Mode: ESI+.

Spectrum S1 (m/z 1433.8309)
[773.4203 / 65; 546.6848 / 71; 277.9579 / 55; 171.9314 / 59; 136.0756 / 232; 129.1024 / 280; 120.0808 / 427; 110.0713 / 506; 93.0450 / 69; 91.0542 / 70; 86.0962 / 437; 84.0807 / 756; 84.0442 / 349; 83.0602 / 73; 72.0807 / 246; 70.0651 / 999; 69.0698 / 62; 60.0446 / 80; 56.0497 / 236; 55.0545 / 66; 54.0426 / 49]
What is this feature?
Low-mass fragments fit 136.0756 C8H10NO+, 129.1024 C6H13N2O+, 120.0808 C8H10N+, 110.0713 C5H8N3+, 93.0450 C5H5N2+, 91.0542 C7H7+, 86.0962 C5H12N+, 84.0807 C5H10N+, 84.0442 C4H6NO+, 83.0602 C4H7N2+, 72.0807 C4H10N+, 70.0651 C4H8N+, 69.0698 C5H9+, 60.0446 C2H6NO+, 56.0497 C3H6N+, 55.0545 C4H7+. Possible markers: 136.0756 (tyrosine immonium), 120.0808 (phenylalanine immonium), 110.0713 (histidine immonium). Retention time: 373 s.

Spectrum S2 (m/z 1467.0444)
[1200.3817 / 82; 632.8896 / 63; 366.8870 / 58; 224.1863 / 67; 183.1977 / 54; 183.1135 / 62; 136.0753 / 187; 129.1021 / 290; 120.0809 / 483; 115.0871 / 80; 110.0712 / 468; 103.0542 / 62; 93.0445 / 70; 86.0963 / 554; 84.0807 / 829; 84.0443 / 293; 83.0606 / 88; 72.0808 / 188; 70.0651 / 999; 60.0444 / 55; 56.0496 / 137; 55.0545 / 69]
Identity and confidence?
Low-mass fragments fit 136.0753 C8H10NO+, 129.1021 C6H13N2O+, 120.0809 C8H10N+, 110.0712 C5H8N3+, 103.0542 C8H7+, 93.0445 C5H5N2+, 86.0963 C5H12N+, 84.0807 C5H10N+, 84.0443 C4H6NO+, 83.0606 C4H7N2+, 72.0808 C4H10N+, 70.0651 C4H8N+, 60.0444 C2H6NO+, 56.0496 C3H6N+, 55.0545 C4H7+. Possible markers: 136.0753 (tyrosine immonium), 120.0809 (phenylalanine immonium), 110.0712 (histidine immonium). Retention time: 472 s.

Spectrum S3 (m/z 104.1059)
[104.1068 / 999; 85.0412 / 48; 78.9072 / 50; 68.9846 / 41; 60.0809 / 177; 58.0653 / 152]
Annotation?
Low-mass fragments fit 60.0809 C3H10N+, 58.0653 C3H8N+. Retention time: 442 s.

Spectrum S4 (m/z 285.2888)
[285.2899 / 999 C17H37N2O+ precursor; 186.2210 / 61 C12H28N+ loss of C5H9NO; 160.1161 / 54; 156.1379 / 77 C9H18NO+; 130.1591 / 718 C8H20N+ (piece *N(CCCC)CCCC); 128.0222 / 56; 74.0963 / 349 C4H12N+; 71.0856 / 71 C5H11+; 64.9915 / 51; 57.0701 / 501 C4H9+ (piece *CCCC)]
What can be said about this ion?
[M+H]+ of C17H36N2O, probably 1,1,3,3-Tetrabutylurea, CCCCN(CCCC)C(O)=[N+](CCCC)CCCC. Retention time: 495 s.
Possible structures for C17H37N2O [M+H]+ (probability): 1,1,3,3-Tetrabutylurea, CCCCN(CCCC)C(O)=[N+](CCCC)CCCC (71%); not listed (29%)

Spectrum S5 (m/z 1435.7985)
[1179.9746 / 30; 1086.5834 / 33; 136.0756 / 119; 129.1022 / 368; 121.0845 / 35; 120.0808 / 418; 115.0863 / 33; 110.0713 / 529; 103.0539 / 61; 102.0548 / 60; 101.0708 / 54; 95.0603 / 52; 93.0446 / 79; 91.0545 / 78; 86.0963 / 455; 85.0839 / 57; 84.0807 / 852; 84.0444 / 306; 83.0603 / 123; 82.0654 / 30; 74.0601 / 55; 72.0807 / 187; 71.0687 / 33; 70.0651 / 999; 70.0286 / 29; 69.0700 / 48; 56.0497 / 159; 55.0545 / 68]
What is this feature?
Low-mass fragments fit 136.0756 C8H10NO+, 129.1022 C6H13N2O+, 120.0808 C8H10N+, 110.0713 C5H8N3+, 103.0539 C8H7+, 102.0548 C4H8NO2+, 101.0708 C4H9N2O+, 95.0603 C5H7N2+, 93.0446 C5H5N2+, 91.0545 C7H7+, 86.0963 C5H12N+, 84.0807 C5H10N+, 84.0444 C4H6NO+, 83.0603 C4H7N2+, 74.0601 C3H8NO+, 72.0807 C4H10N+, 70.0651 C4H8N+, 56.0497 C3H6N+, 55.0545 C4H7+. Possible markers: 120.0808 (phenylalanine immonium), 110.0713 (histidine immonium), 86.0963 (leucine or isoleucine immonium). Retention time: 402 s.

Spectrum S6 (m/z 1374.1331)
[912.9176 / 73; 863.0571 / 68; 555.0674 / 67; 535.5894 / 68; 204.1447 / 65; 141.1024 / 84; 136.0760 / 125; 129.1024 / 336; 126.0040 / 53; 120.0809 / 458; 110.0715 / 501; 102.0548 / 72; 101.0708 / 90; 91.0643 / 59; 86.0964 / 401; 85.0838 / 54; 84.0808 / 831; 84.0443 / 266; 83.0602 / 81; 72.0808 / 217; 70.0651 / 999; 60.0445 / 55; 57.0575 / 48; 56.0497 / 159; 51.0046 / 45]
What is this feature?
Low-mass fragments fit 141.1024 C7H13N2O+, 136.0760 C8H10NO+, 129.1024 C6H13N2O+, 120.0809 C8H10N+, 110.0715 C5H8N3+, 102.0548 C4H8NO2+, 101.0708 C4H9N2O+, 86.0964 C5H12N+, 84.0808 C5H10N+, 84.0443 C4H6NO+, 83.0602 C4H7N2+, 72.0808 C4H10N+, 70.0651 C4H8N+, 60.0445 C2H6NO+, 56.0497 C3H6N+. Possible markers: 120.0809 (phenylalanine immonium), 110.0715 (histidine immonium), 86.0964 (leucine or isoleucine immonium). Retention time: 403 s.

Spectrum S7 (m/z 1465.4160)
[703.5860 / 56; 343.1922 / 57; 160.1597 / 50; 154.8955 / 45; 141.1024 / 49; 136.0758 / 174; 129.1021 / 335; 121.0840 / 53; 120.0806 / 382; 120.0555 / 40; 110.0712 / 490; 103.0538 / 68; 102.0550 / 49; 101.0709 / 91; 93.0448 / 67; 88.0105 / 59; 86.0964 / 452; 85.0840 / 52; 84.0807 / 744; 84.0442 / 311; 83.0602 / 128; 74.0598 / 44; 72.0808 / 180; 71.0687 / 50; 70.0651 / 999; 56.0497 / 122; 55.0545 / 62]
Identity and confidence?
Low-mass fragments fit 136.0758 C8H10NO+, 129.1021 C6H13N2O+, 120.0806 C8H10N+, 110.0712 C5H8N3+, 103.0538 C8H7+, 101.0709 C4H9N2O+, 93.0448 C5H5N2+, 86.0964 C5H12N+, 84.0807 C5H10N+, 84.0442 C4H6NO+, 83.0602 C4H7N2+, 72.0808 C4H10N+, 70.0651 C4H8N+, 56.0497 C3H6N+, 55.0545 C4H7+. Possible markers: 136.0758 (tyrosine immonium), 120.0806 (phenylalanine immonium), 110.0712 (histidine immonium). Retention time: 393 s.

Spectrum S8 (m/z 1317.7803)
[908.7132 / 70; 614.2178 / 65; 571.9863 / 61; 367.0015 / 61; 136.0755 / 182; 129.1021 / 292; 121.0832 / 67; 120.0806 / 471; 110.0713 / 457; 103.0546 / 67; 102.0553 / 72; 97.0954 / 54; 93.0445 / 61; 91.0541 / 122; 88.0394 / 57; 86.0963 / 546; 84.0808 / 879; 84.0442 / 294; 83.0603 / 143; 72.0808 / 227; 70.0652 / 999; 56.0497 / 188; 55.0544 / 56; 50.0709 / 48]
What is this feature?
Low-mass fragments fit 136.0755 C8H10NO+, 129.1021 C6H13N2O+, 120.0806 C8H10N+, 110.0713 C5H8N3+, 103.0546 C8H7+, 102.0553 C4H8NO2+, 93.0445 C5H5N2+, 91.0541 C7H7+, 88.0394 C3H6NO2+, 86.0963 C5H12N+, 84.0808 C5H10N+, 84.0442 C4H6NO+, 83.0603 C4H7N2+, 72.0808 C4H10N+, 70.0652 C4H8N+, 56.0497 C3H6N+, 55.0544 C4H7+. Possible markers: 136.0755 (tyrosine immonium), 120.0806 (phenylalanine immonium), 110.0713 (histidine immonium). Retention time: 418 s.

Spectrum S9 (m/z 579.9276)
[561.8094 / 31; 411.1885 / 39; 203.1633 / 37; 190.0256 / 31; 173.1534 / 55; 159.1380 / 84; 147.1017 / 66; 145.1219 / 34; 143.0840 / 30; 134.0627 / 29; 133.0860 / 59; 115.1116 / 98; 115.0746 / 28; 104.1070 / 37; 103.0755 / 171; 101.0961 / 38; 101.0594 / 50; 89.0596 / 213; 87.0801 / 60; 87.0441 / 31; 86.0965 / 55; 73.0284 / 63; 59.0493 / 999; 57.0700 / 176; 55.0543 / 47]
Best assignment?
Low-mass fragments fit 173.1534 C10H21O2+, 159.1380 C9H19O2+, 147.1017 C7H15O3+, 133.0860 C6H13O3+, 115.1116 C7H15O+, 103.0755 C5H11O2+, 89.0596 C4H9O2+, 87.0801 C5H11O+, 86.0965 C5H12N+, 73.0284 C3H5O2+, 59.0493 C3H7O+, 57.0700 C4H9+. Possible markers: 89.0596 (polyethylene glycol unit). Retention time: 495 s.

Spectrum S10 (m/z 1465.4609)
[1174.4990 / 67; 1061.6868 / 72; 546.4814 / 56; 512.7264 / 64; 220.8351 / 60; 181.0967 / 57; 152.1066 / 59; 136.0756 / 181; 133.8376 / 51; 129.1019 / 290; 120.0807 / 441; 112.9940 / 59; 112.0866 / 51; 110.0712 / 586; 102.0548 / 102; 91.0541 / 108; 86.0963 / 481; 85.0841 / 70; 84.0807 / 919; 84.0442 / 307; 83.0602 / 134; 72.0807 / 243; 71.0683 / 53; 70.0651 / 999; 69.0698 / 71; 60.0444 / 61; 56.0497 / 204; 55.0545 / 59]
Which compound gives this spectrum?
Low-mass fragments fit 152.1066 C9H14NO+, 136.0756 C8H10NO+, 129.1019 C6H13N2O+, 120.0807 C8H10N+, 112.0866 C5H10N3+, 110.0712 C5H8N3+, 102.0548 C4H8NO2+, 91.0541 C7H7+, 86.0963 C5H12N+, 84.0807 C5H10N+, 84.0442 C4H6NO+, 83.0602 C4H7N2+, 72.0807 C4H10N+, 70.0651 C4H8N+, 69.0698 C5H9+, 60.0444 C2H6NO+, 56.0497 C3H6N+, 55.0545 C4H7+. Possible markers: 136.0756 (tyrosine immonium), 120.0807 (phenylalanine immonium), 110.0712 (histidine immonium). Retention time: 392 s.

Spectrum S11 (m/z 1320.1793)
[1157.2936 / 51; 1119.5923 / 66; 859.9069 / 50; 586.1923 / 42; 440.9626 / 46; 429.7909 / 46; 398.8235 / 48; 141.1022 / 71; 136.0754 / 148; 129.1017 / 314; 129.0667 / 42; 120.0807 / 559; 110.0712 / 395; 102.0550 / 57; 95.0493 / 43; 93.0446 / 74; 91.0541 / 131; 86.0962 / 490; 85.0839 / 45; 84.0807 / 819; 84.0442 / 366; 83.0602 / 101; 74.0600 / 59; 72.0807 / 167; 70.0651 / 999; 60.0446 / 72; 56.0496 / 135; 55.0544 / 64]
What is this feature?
Low-mass fragments fit 141.1022 C7H13N2O+, 136.0754 C8H10NO+, 129.1017 C6H13N2O+, 120.0807 C8H10N+, 110.0712 C5H8N3+, 102.0550 C4H8NO2+, 93.0446 C5H5N2+, 91.0541 C7H7+, 86.0962 C5H12N+, 84.0807 C5H10N+, 84.0442 C4H6NO+, 83.0602 C4H7N2+, 74.0600 C3H8NO+, 72.0807 C4H10N+, 70.0651 C4H8N+, 60.0446 C2H6NO+, 56.0496 C3H6N+, 55.0544 C4H7+. Possible markers: 120.0807 (phenylalanine immonium), 110.0712 (histidine immonium), 86.0962 (leucine or isoleucine immonium). Retention time: 379 s.

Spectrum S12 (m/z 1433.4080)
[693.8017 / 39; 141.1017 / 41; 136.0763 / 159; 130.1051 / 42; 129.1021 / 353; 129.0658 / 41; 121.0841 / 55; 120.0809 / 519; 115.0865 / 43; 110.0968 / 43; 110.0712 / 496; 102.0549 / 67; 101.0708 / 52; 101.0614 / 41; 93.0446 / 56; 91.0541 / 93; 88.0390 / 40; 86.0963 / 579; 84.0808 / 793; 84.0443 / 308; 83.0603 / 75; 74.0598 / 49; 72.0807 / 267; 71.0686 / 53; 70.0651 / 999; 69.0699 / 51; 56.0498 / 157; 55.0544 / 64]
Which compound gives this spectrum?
Low-mass fragments fit 129.1021 C6H13N2O+, 120.0809 C8H10N+, 110.0712 C5H8N3+, 102.0549 C4H8NO2+, 101.0708 C4H9N2O+, 93.0446 C5H5N2+, 91.0541 C7H7+, 86.0963 C5H12N+, 84.0808 C5H10N+, 84.0443 C4H6NO+, 83.0603 C4H7N2+, 72.0807 C4H10N+, 70.0651 C4H8N+, 69.0699 C5H9+, 56.0498 C3H6N+, 55.0544 C4H7+. Possible markers: 120.0809 (phenylalanine immonium), 110.0712 (histidine immonium), 86.0963 (leucine or isoleucine immonium). Retention time: 394 s.

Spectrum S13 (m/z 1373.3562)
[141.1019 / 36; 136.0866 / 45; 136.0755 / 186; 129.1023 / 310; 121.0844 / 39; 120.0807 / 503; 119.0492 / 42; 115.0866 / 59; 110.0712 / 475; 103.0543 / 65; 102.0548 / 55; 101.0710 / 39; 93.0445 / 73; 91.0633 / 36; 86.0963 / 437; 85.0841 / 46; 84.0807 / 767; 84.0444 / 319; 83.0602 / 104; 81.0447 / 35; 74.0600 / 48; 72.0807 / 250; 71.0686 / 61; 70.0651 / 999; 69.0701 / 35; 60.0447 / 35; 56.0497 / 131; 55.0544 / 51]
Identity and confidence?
Low-mass fragments fit 136.0755 C8H10NO+, 129.1023 C6H13N2O+, 120.0807 C8H10N+, 115.0866 C5H11N2O+, 110.0712 C5H8N3+, 103.0543 C8H7+, 102.0548 C4H8NO2+, 93.0445 C5H5N2+, 86.0963 C5H12N+, 84.0807 C5H10N+, 84.0444 C4H6NO+, 83.0602 C4H7N2+, 72.0807 C4H10N+, 70.0651 C4H8N+, 56.0497 C3H6N+, 55.0544 C4H7+. Possible markers: 136.0755 (tyrosine immonium), 120.0807 (phenylalanine immonium), 110.0712 (histidine immonium). Retention time: 423 s.

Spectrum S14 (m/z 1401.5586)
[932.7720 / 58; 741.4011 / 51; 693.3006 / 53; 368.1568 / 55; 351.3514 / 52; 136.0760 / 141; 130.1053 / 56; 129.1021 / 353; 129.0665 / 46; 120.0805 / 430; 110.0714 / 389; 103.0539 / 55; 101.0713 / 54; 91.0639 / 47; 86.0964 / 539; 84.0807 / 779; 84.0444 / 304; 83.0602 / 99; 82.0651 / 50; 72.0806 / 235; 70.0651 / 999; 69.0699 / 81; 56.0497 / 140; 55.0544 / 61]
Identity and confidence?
Low-mass fragments fit 136.0760 C8H10NO+, 129.1021 C6H13N2O+, 120.0805 C8H10N+, 110.0714 C5H8N3+, 103.0539 C8H7+, 101.0713 C4H9N2O+, 86.0964 C5H12N+, 84.0807 C5H10N+, 84.0444 C4H6NO+, 83.0602 C4H7N2+, 82.0651 C5H8N+, 72.0806 C4H10N+, 70.0651 C4H8N+, 69.0699 C5H9+, 56.0497 C3H6N+, 55.0544 C4H7+. Possible markers: 120.0805 (phenylalanine immonium), 110.0714 (histidine immonium), 86.0964 (leucine or isoleucine immonium). Retention time: 402 s.

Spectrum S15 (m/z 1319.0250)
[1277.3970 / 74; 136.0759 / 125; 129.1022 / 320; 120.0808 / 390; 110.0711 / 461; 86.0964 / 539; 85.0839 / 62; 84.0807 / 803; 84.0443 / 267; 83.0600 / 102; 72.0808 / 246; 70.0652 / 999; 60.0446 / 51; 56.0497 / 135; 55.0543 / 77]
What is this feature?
Low-mass fragments fit 136.0759 C8H10NO+, 129.1022 C6H13N2O+, 120.0808 C8H10N+, 110.0711 C5H8N3+, 86.0964 C5H12N+, 84.0807 C5H10N+, 84.0443 C4H6NO+, 83.0600 C4H7N2+, 72.0808 C4H10N+, 70.0652 C4H8N+, 60.0446 C2H6NO+, 56.0497 C3H6N+, 55.0543 C4H7+. Possible markers: 120.0808 (phenylalanine immonium), 110.0711 (histidine immonium), 86.0964 (leucine or isoleucine immonium). Retention time: 369 s.

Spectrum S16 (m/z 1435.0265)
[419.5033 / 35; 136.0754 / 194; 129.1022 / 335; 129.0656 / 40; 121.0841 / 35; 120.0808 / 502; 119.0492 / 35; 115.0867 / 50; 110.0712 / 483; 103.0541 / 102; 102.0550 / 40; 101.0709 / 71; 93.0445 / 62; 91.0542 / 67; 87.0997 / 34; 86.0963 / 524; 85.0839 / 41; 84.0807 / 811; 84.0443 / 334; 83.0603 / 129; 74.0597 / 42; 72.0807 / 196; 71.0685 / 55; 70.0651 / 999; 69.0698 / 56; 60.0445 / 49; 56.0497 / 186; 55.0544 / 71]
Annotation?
Low-mass fragments fit 136.0754 C8H10NO+, 129.1022 C6H13N2O+, 120.0808 C8H10N+, 110.0712 C5H8N3+, 103.0541 C8H7+, 101.0709 C4H9N2O+, 93.0445 C5H5N2+, 91.0542 C7H7+, 86.0963 C5H12N+, 84.0807 C5H10N+, 84.0443 C4H6NO+, 83.0603 C4H7N2+, 72.0807 C4H10N+, 70.0651 C4H8N+, 69.0698 C5H9+, 56.0497 C3H6N+, 55.0544 C4H7+. Possible markers: 136.0754 (tyrosine immonium), 120.0808 (phenylalanine immonium), 110.0712 (histidine immonium). Retention time: 422 s.

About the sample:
Source: Mus musculus
MS platform: Q Exactive
Extract: 70% methanol
Material: blood serum
Genotype: wild type
Title: BAAT knockout mouse metabolome
